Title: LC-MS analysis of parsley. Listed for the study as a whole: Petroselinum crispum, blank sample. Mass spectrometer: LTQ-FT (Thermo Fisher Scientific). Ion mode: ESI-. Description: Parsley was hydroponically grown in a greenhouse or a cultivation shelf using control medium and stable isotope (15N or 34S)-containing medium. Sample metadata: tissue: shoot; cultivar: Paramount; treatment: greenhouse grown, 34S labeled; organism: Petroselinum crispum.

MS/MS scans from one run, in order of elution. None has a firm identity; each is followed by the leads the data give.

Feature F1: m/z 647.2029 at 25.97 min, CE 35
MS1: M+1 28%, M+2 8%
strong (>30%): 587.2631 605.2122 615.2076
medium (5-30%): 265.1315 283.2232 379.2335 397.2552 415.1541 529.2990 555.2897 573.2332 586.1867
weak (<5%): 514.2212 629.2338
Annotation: Best ion formula, uncertain: C24H39O20-. This scan alone may not settle the call. Much of the strong signal is not assigned to this ion.

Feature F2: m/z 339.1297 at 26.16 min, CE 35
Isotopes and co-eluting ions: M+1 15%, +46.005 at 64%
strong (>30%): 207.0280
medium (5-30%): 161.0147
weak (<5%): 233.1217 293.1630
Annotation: Best ion formula, uncertain: C13H23O10-. Another ion of the same compound would help confirm this.

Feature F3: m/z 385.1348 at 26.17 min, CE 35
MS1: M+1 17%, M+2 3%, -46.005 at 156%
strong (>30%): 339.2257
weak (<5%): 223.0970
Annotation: Best ion formula, uncertain: C14H25O12-. This scan alone may not settle the call. Much of the strong signal is not assigned to this ion.

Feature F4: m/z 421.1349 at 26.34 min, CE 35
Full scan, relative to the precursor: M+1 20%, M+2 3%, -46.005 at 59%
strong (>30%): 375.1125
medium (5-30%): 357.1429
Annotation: The ion is C17H25O12-. This scan alone may not settle the call. Much of the strong signal is not assigned to this ion.

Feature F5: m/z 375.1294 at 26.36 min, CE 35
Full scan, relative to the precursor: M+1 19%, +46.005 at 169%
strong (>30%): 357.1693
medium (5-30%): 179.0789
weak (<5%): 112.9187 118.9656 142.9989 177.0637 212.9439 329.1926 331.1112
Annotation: Best ion formula, uncertain: C16H23O10-. Another ion of the same compound would help confirm this. Much of the strong signal is not assigned to this ion.

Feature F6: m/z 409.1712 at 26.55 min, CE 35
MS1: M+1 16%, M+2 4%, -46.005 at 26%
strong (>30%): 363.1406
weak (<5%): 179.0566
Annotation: Best ion formula, uncertain: C17H29O11-. This scan alone may not settle the call. Much of the strong signal is not assigned to this ion.

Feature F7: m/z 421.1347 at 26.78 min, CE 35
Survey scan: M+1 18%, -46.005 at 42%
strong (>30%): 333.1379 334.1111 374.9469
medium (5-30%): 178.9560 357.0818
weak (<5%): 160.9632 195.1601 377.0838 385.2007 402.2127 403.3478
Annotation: Best ion formula, uncertain: C17H25O12-. Another ion of the same compound would help confirm this. Much of the strong signal is not assigned to this ion.

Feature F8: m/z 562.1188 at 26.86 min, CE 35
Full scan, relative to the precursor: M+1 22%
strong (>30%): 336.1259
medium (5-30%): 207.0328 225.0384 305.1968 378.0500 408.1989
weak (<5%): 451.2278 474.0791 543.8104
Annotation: Ranked ion formulas (unconfirmed): C17H30N3O14P2- (score 0.39, explains 72%).

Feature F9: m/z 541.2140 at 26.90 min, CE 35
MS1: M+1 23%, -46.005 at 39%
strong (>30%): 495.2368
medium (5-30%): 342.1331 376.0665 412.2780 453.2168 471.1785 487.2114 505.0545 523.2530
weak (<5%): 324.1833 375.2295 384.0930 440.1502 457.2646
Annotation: Best ion formula, uncertain: C22H37O15-. This scan alone may not settle the call. Much of the strong signal is not assigned to this ion.

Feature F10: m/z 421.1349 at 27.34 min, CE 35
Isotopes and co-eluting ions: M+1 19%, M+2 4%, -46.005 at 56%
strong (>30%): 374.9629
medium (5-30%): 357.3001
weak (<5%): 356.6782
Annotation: Best ion formula, uncertain: C17H25O12-. Another ion of the same compound would help confirm this. Much of the strong signal is not assigned to this ion.

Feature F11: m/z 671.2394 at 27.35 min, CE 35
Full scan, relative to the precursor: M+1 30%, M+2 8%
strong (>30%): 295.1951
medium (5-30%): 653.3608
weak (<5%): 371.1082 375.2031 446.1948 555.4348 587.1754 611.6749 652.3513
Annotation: Ranked ion formulas (unconfirmed): C40H35N2O8- (score 0.32, explains 51%).

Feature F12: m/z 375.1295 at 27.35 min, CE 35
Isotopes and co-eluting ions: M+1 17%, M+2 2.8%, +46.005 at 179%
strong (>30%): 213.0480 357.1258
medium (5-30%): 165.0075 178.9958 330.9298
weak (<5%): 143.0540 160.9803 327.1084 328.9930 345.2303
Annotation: Best ion formula, uncertain: C16H23O10-. This scan alone may not settle the call. Much of the strong signal is not assigned to this ion.

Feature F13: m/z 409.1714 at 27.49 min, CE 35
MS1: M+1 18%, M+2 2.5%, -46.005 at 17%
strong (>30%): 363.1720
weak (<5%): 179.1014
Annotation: Best ion formula, uncertain: C17H29O11-.

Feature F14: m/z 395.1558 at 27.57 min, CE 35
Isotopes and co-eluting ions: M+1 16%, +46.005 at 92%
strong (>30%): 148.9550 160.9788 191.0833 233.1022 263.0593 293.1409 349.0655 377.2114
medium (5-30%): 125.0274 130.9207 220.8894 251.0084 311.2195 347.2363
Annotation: Best ion formula, uncertain: C16H27O11-. Another ion of the same compound would help confirm this. Much of the strong signal is not assigned to this ion.

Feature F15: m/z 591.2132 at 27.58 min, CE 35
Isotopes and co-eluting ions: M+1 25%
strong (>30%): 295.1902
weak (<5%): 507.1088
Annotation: Ranked ion formulas (unconfirmed): C22H39O18- (score 0.86, explains 66%).

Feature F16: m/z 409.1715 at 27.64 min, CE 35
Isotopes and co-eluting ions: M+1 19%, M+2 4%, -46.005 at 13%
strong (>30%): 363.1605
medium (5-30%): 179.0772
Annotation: The ion is C17H29O11-. This scan alone may not settle the call.

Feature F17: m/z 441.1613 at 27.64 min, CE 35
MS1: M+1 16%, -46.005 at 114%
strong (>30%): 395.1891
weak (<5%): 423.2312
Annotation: Not annotated.

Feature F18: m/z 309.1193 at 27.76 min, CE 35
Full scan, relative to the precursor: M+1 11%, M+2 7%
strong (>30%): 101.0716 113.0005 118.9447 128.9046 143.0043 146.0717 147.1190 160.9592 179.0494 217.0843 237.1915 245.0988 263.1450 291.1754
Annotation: No confident match or formula.

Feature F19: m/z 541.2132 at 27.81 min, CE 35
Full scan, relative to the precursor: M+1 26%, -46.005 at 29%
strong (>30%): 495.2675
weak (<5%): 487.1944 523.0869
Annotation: Best ion formula, uncertain: C22H37O15-. This scan alone may not settle the call. Much of the strong signal is not assigned to this ion.

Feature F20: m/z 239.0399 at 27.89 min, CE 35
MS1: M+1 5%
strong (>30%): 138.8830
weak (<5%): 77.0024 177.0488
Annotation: Likely inorganic or metal-containing ion.

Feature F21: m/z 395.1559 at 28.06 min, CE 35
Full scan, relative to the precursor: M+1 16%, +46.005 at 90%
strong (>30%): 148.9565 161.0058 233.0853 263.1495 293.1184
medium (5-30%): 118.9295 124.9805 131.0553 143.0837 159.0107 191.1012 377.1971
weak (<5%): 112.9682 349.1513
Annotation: Best ion formula, uncertain: C16H27O11-. This scan alone may not settle the call. Much of the strong signal is not assigned to this ion.

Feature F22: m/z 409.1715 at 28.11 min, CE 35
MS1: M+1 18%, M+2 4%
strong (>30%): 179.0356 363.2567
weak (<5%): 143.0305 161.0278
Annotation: The ion is C17H29O11-. This scan alone may not settle the call. Much of the strong signal is not assigned to this ion.

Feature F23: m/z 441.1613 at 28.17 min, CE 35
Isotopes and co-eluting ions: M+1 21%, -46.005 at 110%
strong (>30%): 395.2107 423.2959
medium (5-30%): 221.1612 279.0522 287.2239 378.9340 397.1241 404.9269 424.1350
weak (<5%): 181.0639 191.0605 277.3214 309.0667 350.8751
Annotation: Best ion formula, uncertain: C17H29O13-. Another ion of the same compound would help confirm this. Much of the strong signal is not assigned to this ion.

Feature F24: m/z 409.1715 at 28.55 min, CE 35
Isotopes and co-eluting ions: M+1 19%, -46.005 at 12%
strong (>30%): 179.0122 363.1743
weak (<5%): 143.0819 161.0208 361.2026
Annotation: Best ion formula, uncertain: C17H29O11-. This scan alone may not settle the call. Much of the strong signal is not assigned to this ion.

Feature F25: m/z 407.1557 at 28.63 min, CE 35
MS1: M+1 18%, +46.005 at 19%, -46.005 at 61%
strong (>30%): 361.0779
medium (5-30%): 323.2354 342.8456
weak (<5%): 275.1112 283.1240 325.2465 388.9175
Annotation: The ion is C17H27O11-. This scan alone may not settle the call. Much of the strong signal is not assigned to this ion.

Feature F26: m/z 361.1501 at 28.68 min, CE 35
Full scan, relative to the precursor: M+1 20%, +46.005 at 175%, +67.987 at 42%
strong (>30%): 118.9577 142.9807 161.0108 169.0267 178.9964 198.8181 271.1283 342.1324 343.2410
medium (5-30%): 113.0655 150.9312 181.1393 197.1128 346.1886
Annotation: Best ion formula, uncertain: C16H25O9-. Another ion of the same compound would help confirm this. Much of the strong signal is not assigned to this ion.

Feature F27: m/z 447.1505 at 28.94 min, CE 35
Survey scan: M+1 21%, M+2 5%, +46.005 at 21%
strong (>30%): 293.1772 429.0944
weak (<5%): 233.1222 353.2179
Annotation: Best ion formula, uncertain: C19H27O12-. Another ion of the same compound would help confirm this. Much of the strong signal is not assigned to this ion.

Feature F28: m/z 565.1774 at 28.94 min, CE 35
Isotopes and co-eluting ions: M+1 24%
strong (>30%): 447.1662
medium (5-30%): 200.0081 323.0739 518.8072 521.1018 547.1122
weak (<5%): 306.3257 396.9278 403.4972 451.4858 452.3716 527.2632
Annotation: Best ion formula, uncertain: C23H33O16-. This scan alone may not settle the call. Much of the strong signal is not assigned to this ion.

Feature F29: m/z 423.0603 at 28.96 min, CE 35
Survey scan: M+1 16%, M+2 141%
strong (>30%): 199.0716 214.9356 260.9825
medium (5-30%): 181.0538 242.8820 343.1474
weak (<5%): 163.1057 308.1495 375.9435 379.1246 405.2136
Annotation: Ranked ion formulas (unconfirmed): C18H16ClN2O8- (score 0.48, explains 58%).
